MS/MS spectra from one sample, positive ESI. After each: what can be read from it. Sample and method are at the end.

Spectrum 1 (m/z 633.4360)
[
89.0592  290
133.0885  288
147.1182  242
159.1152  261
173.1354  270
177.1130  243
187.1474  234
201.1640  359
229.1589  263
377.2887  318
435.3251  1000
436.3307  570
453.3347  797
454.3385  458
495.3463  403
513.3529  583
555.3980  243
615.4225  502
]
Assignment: Ion formula probably C37H61O8+. A better scan would help confirm this. RT = 6.0 min

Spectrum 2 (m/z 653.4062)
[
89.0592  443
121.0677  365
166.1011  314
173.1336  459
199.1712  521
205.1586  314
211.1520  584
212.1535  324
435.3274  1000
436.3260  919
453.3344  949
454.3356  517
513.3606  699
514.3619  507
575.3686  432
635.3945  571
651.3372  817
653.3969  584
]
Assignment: Precursor loses H2O to 635.3945. Fragments with one fitting formula: 89.0592 C4H9O2+. Often a marker: 89.0592 (polyethylene glycol unit); isomers are possible. RT = 6.0 min

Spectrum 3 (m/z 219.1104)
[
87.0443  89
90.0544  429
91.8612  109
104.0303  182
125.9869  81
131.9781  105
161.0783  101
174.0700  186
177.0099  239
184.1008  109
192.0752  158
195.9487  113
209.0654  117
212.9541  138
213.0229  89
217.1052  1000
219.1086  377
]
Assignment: Fragments with one fitting formula: 90.0544 C3H8NO2+, 87.0443 C4H7O2+. RT = 0.7 min

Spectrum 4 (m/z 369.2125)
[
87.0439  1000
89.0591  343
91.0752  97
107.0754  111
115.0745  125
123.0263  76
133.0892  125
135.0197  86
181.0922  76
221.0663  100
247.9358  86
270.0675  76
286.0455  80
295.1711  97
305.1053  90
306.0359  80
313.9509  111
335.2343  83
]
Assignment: Fragments with one fitting formula: 91.0752 C4H11O2+, 89.0591 C4H9O2+, 87.0439 C4H7O2+. Often a marker: 89.0591 (polyethylene glycol unit); isomers are possible. Ranked ion formulas (unconfirmed): C16H33O9+, score 0.14. RT = 2.7 min

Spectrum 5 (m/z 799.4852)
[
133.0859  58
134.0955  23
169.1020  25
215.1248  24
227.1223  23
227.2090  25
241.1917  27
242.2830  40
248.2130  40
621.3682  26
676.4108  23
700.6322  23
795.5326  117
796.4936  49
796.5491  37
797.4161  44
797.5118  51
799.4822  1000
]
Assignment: Fragments with one fitting formula: 134.0955 C9H12N+. RT = 6.7 min

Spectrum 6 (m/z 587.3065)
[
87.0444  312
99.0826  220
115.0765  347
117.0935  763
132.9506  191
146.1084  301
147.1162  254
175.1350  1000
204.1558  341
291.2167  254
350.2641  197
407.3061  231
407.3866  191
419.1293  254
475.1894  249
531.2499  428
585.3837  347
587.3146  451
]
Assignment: Fragments with one fitting formula: 147.1162 C11H15+, 87.0444 C4H7O2+. RT = 9.0 min

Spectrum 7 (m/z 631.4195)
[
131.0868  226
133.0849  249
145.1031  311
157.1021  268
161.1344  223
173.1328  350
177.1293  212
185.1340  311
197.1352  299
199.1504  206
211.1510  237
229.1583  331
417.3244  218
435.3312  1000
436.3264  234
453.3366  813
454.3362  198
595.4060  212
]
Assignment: Composition C37H59O8+; not identified further. RT = 5.9 min

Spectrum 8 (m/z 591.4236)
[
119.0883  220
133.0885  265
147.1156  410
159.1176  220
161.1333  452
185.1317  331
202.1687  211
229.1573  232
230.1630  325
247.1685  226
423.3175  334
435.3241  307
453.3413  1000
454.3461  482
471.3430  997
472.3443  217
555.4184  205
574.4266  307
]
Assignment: Ion formula probably C35H59O7+. RT = 5.3 min

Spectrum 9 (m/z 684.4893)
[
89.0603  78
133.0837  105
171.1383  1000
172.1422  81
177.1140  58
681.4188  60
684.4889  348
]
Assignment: Ion formula probably C34H70NO12+. Confidence 0.55. RT = 7.0 min.
Peak formulas, by exact mass: m/z 89.0603 C4H9O2+; m/z 171.1383 C10H19O2+; m/z 684.4889 precursor

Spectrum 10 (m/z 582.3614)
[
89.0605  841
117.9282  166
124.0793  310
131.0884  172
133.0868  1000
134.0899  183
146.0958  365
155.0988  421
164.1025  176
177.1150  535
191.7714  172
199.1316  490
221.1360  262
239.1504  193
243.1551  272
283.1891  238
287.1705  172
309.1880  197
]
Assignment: Fragments with one fitting formula: 146.0958 C10H12N+, 89.0605 C4H9O2+. Often a marker: 89.0605 (polyethylene glycol unit); isomers are possible. RT = 4.1 min

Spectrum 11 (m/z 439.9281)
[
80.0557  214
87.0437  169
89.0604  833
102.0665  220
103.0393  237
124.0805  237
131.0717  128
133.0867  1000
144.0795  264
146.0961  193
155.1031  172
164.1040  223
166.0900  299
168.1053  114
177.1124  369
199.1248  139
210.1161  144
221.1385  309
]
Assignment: Fragments with one fitting formula: 146.0961 C10H12N+, 103.0393 C4H7O3+, 89.0604 C4H9O2+, 87.0437 C4H7O2+. Often a marker: 89.0604 (polyethylene glycol unit); isomers are possible. RT = 3.6 min

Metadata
Sample origin: Homo sapiens
Mass spectrometer: maXis
Study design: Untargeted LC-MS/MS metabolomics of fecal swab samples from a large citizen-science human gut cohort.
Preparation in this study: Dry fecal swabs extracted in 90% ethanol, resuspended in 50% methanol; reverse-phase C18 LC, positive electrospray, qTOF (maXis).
Material: feces
Extract: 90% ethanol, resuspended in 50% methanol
Clinical group: unhealthy (not otherwise specified)
Study: AmericanGut3K dataset
